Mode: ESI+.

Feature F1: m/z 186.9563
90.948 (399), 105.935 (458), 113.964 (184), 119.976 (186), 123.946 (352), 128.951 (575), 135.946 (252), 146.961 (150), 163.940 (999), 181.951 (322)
Likely inorganic or metal-containing ion. (p = 0.80). Retention time: 373 s.

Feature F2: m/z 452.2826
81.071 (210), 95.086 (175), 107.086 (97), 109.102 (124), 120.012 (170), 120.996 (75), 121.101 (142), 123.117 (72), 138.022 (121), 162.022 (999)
Tentatively CC(=O)NC(CS(=O)CC=C(C)CCC=C(C)CCC=C(C)CCC=C(C)C)C(=O)O (C25H41NO4S, [M+H]+). (p = 0.52). Retention time: 391 s.
Fragment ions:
  81.071 C6H9+
  95.086 C7H11+
  107.086 C8H11+
  109.102 C8H13+
  120.012 C3H6NO2S+
  120.996 C3H5O3S+
  123.117 C9H15+
  138.022 C3H8NO3S+
  162.022 C5H8NO3S+
Structure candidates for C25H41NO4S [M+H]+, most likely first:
  CC(=O)NC(CS(=O)CC=C(C)CCC=C(C)CCC=C(C)CCC=C(C)C)C(=O)O: 52%
  none of these: 48%

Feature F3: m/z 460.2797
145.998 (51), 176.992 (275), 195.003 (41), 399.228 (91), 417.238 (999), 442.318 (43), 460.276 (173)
Tentatively the lipid LPE O-16:1 (C21H44NO6P, [M+Na]+). (p = 0.53). Retention time: 367 s.
Fragment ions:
  145.998 C2H6NNaO3P+
  176.992 C3H7NaO5P+
  195.003 C3H9NaO6P+
  399.228 C19H37NaO5P+
  417.238 C19H39NaO6P+
  460.276 C21H44NNaO6P+ precursor

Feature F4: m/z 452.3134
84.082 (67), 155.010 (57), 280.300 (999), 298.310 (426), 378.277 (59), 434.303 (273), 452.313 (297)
Tentatively the lipid LPE O-17:1 (C22H46NO6P, [M+H]+). (p = 0.64). Retention time: 380 s.
Fragment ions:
  84.082 C5H10N+
  155.010 C3H8O5P+
  280.300 C19H38N+
  298.310 C19H40NO+
  378.277 C19H41NO4P+
  434.303 C22H45NO5P+
  452.313 C22H47NO6P+ precursor

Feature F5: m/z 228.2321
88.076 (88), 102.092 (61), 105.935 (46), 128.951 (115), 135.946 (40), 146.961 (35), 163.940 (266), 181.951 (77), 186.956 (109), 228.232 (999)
Tentative composition C14H30NO+. Retention time: 390 s.

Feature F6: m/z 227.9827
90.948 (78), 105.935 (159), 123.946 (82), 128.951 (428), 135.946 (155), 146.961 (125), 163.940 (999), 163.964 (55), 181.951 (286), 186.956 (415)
Likely inorganic or metal-containing ion. (p = 0.80). Retention time: 385 s.

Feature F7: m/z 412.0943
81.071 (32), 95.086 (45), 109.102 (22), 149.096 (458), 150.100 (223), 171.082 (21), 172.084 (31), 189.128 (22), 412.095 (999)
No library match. No formula scored well. Low-mass fragments fit 149.096 C10H13O+, 95.086 C7H11+, 81.071 C6H9+. Retention time: 396 s.

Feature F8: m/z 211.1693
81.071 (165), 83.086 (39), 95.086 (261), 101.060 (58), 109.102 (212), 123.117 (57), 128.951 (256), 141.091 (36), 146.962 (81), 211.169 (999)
Tentative composition C13H23O2+. This spectrum alone may not be enough to confirm it. (p = 0.66). Retention time: 378 s.
Fragment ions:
  81.071 C6H9+
  83.086 C6H11+
  95.086 C7H11+
  101.060 C5H9O2+
  109.102 C8H13+
  123.117 C9H15+
  141.091 C8H13O2+
  211.169 C13H23O2+ precursor

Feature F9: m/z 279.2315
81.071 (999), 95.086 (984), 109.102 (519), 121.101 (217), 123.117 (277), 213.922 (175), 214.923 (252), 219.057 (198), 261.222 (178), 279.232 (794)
Probably FA 18:3, C18H30O2, as [M+H]+. (p = 0.82). Retention time: 368 s.
Fragment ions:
  81.071 C6H9+
  95.086 C7H11+
  109.102 C8H13+
  123.117 C9H15+
  261.222 C18H29O+
  279.232 C18H31O2+ precursor

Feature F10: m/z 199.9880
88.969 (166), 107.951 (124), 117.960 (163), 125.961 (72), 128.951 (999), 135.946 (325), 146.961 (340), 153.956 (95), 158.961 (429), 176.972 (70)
Likely inorganic or metal-containing ion. (p = 0.80). Retention time: 380 s.

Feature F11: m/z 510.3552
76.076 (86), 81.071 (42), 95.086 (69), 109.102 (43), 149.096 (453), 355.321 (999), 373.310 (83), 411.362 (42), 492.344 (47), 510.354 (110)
Tentative composition C25H53NO7P+. (p = 0.51). Retention time: 399 s.
Fragment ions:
  76.076 C3H10NO+
  81.071 C6H9+
  95.086 C7H11+
  109.102 C8H13+
  149.096 C10H13O+
  355.321 C22H43O3+
  510.354 C25H53NO7P+ precursor

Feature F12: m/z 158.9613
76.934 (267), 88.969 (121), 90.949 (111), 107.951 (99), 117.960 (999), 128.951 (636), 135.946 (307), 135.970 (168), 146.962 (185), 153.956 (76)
Likely inorganic or metal-containing ion. (p = 0.80). Retention time: 375 s.

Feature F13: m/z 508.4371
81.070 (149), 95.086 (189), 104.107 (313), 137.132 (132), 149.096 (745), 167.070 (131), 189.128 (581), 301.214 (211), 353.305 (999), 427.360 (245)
Tentative composition C31H58NO4+. (p = 0.77). Retention time: 377 s.
Fragment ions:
  81.070 C6H9+
  95.086 C7H11+
  137.132 C10H17+
  149.096 C10H13O+
  167.070 C9H11O3+
  189.128 C13H17O+
  353.305 C22H41O3+

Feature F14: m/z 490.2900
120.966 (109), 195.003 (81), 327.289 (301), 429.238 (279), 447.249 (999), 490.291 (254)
Tentatively the lipid LPE 17:0 (C22H46NO7P, [M+Na]+). (p = 0.97). Retention time: 367 s.
Fragment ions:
  195.003 C3H9NaO6P+
  327.289 C20H39O3+
  429.238 C20H39NaO6P+
  447.249 C20H41NaO7P+
  490.291 C22H46NNaO7P+ precursor

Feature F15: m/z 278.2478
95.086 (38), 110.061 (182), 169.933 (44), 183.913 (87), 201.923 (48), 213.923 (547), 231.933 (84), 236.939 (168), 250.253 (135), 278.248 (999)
Tentative composition C18H32NO+. This spectrum alone may not be enough to confirm it. Retention time: 416 s.

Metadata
Organism or sample type: Mus musculus
Instrument: Q Exactive
Preparation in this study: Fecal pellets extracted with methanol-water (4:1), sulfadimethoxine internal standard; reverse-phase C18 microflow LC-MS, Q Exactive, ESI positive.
Sample metadata: method: C18 reverse phase, ESI positive, Q Exactive, microflow; diet phase: returned to normal diet; time: day 8; health: healthy; treatment: iron-deficient diet; extract: methanol-water (4:1); material: feces
Study: 09182020 Mouse diet study microflow
Accession: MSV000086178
